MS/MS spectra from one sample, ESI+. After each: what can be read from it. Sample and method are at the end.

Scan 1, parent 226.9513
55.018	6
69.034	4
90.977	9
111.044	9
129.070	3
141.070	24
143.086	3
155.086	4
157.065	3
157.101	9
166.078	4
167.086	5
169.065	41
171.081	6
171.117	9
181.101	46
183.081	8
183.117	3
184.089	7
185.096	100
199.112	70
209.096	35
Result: Likely salt cluster ion: C3HO4F3Na3+. This scan alone may not settle the call. (p = 0.95). Observed at 19.3 min.

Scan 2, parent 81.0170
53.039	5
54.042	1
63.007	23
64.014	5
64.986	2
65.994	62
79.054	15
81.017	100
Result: Neutral losses: H2O to 63.007. Observed at 19.3 min.

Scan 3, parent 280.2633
57.070	39	C4H9+
67.054	42	C5H7+
69.070	52	C5H9+
81.070	89	C6H9+
83.086	62	C6H11+
95.086	100	C7H11+
97.101	51	C7H13+
100.076	22	C5H10NO+
109.101	78	C8H13+
114.091	24	C6H12NO+
119.086	22	C9H11+
121.101	32	C9H13+
123.117	45	C9H15+
133.101	38	C10H13+
135.117	28	C10H15+
147.117	32	C11H15+
149.133	27	C11H17+
161.133	25
163.148	22	C12H19+
245.226	88	C18H29+ (H2O + NH3 lost)
263.237	82	C18H31O+ (NH3 lost)
280.263	59	precursor
Result: Ion formula C18H34NO+; adduct and structure open. Class: Fatty Acyls. (p = 1.00). Observed at 19.3 min.

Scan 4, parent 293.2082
57.070	3	C4H9+
67.054	2	C5H7+
69.070	2	C5H9+
81.070	3	C6H9+
83.086	2	C6H11+
95.086	2	C7H11+
109.101	2	C8H13+
119.086	2	C9H11+
121.102	2	C9H13+
123.081	2	C8H11O+
133.101	2	C10H13+
135.081	2	C9H11O+
145.101	2	C11H13+
163.112	2
165.128	2	C11H17O+
180.078	2
208.085	2
247.206	4
261.145	2
275.201	5
276.204	2
293.209	100	precursor
Result: Tentative composition C16H30NaO3+. This ion alone may not settle the call. (p = 0.75). Observed at 19.3 min.

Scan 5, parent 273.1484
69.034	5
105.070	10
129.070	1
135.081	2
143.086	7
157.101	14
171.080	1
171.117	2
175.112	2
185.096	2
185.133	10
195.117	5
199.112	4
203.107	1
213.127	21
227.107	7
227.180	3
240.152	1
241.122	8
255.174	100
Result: Tentative composition C17H21O3+. Observed at 19.4 min.

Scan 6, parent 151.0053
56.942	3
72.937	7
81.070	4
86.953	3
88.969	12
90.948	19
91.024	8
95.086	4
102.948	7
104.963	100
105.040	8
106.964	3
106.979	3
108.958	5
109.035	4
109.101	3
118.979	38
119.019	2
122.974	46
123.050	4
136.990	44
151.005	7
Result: Likely iron adduct ion: FeC3H11O3+. (p = 0.97). Observed at 19.4 min.

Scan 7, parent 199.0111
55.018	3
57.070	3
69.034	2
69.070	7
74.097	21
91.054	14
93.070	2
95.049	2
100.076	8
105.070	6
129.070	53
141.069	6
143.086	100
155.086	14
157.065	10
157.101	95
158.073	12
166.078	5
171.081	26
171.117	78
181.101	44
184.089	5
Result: Likely nickel adduct ion: NiC4H13O5+. This scan alone may not settle the call. (p = 0.72). Observed at 19.4 min.

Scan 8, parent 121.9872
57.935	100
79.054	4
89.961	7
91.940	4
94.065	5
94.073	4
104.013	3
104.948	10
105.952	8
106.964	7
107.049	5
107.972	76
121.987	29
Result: Reads as inorganic or metal-containing ion. (p = 0.80). Observed at 19.4 min.

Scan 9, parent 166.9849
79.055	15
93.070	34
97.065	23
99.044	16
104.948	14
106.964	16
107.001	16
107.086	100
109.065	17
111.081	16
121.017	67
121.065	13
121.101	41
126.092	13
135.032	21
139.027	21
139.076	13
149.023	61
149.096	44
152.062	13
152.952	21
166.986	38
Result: Reads as inorganic or metal-containing ion. This scan alone may not settle the call. (p = 0.78). Observed at 19.4 min.

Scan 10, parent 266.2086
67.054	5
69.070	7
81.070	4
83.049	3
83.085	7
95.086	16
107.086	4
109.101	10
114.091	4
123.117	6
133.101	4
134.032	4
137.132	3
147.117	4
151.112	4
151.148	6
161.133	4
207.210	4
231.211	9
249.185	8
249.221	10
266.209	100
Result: Low-mass fragments fit 83.085 C6H11+, 69.070 C5H9+. Observed at 19.4 min.

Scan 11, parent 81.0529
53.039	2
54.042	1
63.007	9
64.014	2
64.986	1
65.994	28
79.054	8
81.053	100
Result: Tentative composition C5H6N+. The selected precursor is its M+1 isotope peak. Observed at 19.5 min.

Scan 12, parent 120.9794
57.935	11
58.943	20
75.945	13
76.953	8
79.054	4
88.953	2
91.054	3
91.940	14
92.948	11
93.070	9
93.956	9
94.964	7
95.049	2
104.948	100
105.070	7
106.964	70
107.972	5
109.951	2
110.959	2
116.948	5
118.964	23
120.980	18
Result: Reads as inorganic or metal-containing ion. (p = 0.80). Observed at 19.5 min.

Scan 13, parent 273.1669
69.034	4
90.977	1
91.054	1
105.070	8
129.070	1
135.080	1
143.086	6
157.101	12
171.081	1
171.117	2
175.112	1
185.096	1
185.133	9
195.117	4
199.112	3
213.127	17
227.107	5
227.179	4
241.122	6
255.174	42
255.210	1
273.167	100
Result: Low-mass fragments fit 171.117 C13H15+, 157.101 C12H13+, 143.086 C11H11+, 105.070 C8H9+, 69.034 C4H5O+. Observed at 19.5 min.

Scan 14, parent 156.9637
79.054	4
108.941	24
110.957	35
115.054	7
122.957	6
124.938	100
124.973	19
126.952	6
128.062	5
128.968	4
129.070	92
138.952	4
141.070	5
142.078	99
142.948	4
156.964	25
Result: Reads as inorganic or metal-containing ion. (p = 0.80). Observed at 19.5 min.

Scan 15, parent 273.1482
69.034	23	C4H5O+
90.977	4
91.054	4	C7H7+
105.070	43	C8H9+
107.086	4	C8H11+
129.070	7	C10H9+
135.080	8	C9H11O+
143.086	30	C11H11+
157.101	59	C12H13+
171.081	4	C12H11O+
171.117	13	C13H15+
181.101	6	C14H13+ (C3H8O3 lost)
185.096	6	C13H13O+ (C4H8O2 lost)
185.133	40	C14H17+ (C3H4O3 lost)
195.117	15	C15H15+ (C2H6O3 lost)
199.112	12	C14H15O+ (C3H6O2 lost)
213.128	87	C15H17O+ (C2H4O2 lost)
227.107	26	C15H15O2+ (C2H6O lost)
227.180	69
241.122	37	C16H17O2+ (CH4O lost)
255.174	100
255.211	6
Result: Ion formula C17H21O3+; adduct and structure open. (p = 0.99). Observed at 19.5 min.

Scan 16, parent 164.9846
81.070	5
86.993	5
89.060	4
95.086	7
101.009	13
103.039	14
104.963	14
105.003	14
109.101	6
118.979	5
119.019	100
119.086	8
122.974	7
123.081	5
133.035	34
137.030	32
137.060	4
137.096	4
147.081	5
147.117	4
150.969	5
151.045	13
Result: Neutral losses: C2H4O2 to 104.963. Observed at 19.6 min.

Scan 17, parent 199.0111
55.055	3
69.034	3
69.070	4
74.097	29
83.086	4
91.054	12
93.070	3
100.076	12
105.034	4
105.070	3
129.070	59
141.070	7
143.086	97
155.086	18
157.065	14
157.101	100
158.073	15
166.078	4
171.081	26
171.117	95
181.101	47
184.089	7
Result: Likely nickel adduct ion: NiC4H13O5+. This scan alone may not settle the call. (p = 0.72). Observed at 19.6 min.

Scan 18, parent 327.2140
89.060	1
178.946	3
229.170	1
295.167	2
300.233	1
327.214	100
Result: Tentative composition C16H32NaO5+. This ion alone may not settle the call. Observed at 19.6 min.

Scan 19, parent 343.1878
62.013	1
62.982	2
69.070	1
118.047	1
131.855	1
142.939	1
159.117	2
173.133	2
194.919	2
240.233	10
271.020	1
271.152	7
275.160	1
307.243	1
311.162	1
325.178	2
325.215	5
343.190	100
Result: Tentative composition C19H28NaO4+. This ion alone may not settle the call. Observed at 19.6 min.

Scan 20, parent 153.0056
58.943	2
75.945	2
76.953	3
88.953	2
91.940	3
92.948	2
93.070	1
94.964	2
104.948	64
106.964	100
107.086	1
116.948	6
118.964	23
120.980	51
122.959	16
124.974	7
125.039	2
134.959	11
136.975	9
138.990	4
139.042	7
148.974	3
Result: Reads as inorganic or metal-containing ion. (p = 0.80). Observed at 19.6 min.

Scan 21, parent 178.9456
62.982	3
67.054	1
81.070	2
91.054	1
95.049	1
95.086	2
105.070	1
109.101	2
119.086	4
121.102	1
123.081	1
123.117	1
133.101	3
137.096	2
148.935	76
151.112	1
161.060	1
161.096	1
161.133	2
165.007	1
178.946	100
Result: Neutral losses: CH2O to 148.935. Observed at 19.6 min.

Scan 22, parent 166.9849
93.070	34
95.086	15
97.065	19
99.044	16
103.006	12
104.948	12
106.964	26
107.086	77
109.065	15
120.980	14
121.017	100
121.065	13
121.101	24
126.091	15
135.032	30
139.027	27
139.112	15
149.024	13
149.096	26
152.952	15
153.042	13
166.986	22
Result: Reads as inorganic or metal-containing ion. This scan alone may not settle the call. (p = 0.78). Observed at 19.6 min.

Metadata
Acquired on: Q Exactive HF
Study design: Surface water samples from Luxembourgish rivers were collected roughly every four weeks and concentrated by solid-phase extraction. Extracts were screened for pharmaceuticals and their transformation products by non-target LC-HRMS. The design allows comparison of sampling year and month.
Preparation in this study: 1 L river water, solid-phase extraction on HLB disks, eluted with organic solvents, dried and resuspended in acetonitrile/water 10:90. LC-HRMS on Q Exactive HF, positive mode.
Material: river surface water
Extract: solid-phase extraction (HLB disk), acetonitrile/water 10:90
Setting: river, Luxembourg monitoring
Method: LC-HRMS Q Exactive HF, positive mode
Project: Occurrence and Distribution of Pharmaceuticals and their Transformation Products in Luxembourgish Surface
